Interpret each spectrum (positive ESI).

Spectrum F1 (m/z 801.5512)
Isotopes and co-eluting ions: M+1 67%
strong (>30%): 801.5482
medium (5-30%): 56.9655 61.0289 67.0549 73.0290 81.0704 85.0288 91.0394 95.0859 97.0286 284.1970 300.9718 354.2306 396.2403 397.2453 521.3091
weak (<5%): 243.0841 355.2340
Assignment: Small ions: 97.0286 C5H5O2+, 95.0859 C7H11+, 91.0394 C3H7O3+, 85.0288 C4H5O2+, 81.0704 C6H9+, 73.0290 C3H5O2+, 67.0549 C5H7+, 61.0289 C2H5O2+. Formula: undetermined. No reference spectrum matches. tR 11.9 min. Collision energy 40.

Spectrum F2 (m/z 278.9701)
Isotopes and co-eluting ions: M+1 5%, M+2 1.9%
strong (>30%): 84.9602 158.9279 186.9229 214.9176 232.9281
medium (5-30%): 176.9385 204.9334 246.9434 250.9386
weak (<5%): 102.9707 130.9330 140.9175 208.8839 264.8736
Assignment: Likely inorganic or metal-containing ion. tR 11.9 min. Collision energy 40.

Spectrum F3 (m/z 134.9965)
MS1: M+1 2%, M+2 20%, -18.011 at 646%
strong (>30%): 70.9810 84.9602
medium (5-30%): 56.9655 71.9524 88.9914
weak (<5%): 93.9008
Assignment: Likely inorganic or metal-containing ion. tR 11.9 min. Collision energy 40.

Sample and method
Sample origin: Triticum aestivum
Acquired on: Thermo Q Exactive HF-X Orbitrap
Extract: 80% methanol
Material: grain
Strain: Zhengmai 7698
Method: positive polarity, C18
Sample: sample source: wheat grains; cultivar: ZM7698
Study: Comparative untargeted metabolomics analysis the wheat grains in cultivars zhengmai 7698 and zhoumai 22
